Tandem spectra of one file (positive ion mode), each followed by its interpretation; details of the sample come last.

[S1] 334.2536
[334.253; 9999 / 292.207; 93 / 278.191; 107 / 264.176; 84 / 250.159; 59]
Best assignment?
Tentative composition C24H32N+. Estimated probability 0.71. Retention time: 12.4 min.
Peak assignments: 250.159 = C18H20N+ (C6H12 lost); 264.176 = C19H22N+ (C5H10 lost); 278.191 = C20H24N+ (C4H8 lost); 292.207 = C21H26N+ (C3H6 lost); 334.253 = C24H32N+ precursor

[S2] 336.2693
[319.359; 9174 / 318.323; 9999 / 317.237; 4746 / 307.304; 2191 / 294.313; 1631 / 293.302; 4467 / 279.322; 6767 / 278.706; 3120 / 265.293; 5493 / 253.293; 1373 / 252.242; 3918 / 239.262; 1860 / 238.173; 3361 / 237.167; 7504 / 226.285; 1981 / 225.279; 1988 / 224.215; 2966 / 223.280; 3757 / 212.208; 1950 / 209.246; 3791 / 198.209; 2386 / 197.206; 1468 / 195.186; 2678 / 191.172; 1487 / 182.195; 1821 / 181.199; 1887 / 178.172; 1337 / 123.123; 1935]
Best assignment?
Formula: undetermined. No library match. Retention time: 12.5 min.

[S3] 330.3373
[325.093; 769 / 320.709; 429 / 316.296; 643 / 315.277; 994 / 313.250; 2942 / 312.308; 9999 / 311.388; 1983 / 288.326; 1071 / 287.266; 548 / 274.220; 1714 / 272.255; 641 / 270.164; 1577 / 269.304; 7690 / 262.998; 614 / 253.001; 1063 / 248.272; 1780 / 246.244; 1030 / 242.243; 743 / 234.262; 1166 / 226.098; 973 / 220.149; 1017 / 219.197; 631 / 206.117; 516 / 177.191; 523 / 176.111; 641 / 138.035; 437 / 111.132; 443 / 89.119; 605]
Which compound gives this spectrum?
Tentative composition C20H44NO2+. Some main peaks are unassigned, so the spectrum may be mixed. Retention time: 12.4 min.

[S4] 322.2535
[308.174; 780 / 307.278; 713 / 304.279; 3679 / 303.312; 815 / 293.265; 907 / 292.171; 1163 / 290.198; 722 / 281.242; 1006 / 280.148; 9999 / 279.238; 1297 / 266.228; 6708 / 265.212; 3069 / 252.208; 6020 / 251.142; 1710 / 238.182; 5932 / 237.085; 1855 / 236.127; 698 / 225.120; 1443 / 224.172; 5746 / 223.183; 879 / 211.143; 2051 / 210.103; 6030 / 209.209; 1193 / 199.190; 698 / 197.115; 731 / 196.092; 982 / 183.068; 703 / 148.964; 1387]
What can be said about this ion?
Composition C23H32N+; not identified further. This scan alone may not settle the call. Some main peaks are unassigned, so the spectrum may be mixed. Retention time: 12.5 min.

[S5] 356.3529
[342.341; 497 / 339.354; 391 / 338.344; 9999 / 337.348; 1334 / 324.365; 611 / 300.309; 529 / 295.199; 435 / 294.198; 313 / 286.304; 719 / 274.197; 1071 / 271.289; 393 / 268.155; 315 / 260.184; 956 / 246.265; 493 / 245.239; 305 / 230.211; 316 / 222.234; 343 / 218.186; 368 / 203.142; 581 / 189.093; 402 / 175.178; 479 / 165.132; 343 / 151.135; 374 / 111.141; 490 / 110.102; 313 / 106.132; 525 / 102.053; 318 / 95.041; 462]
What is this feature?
Tentative composition C22H46NO2+. Retention time: 12.4 min.

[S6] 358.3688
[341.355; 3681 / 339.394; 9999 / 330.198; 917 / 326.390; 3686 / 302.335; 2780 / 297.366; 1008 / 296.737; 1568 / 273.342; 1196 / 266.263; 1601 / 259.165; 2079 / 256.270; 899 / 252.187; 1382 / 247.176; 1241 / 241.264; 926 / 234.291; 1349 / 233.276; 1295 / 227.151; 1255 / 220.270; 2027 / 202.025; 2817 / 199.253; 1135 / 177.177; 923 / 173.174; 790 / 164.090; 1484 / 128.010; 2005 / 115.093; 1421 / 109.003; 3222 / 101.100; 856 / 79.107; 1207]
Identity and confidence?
Tentative composition C22H48NO2+. Some main peaks are unassigned, so the spectrum may be mixed. Retention time: 12.5 min.

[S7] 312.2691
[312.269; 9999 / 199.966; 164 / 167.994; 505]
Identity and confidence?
Tentative composition C22H34N+. Possibly formed in the source. Retention time: 12.4 min.

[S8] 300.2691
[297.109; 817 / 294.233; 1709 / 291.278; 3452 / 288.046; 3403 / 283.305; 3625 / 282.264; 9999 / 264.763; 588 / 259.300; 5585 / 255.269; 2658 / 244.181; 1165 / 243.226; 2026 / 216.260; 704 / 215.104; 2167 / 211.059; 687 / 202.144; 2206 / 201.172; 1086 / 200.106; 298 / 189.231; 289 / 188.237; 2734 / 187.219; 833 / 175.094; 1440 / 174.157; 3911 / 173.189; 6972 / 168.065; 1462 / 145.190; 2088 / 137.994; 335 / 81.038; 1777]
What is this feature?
Tentative composition C21H34N+. This scan alone may not settle the call. Some main peaks are unassigned, so the spectrum may be mixed. Retention time: 12.4 min.

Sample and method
Organism or sample type: Homo sapiens
MS platform: LTQ Orbitrap Velos
Strain: HEK293T
Material: cells
Time: 48 h
Treatment: viral protein NSP5 C145A mutant plasmid
Data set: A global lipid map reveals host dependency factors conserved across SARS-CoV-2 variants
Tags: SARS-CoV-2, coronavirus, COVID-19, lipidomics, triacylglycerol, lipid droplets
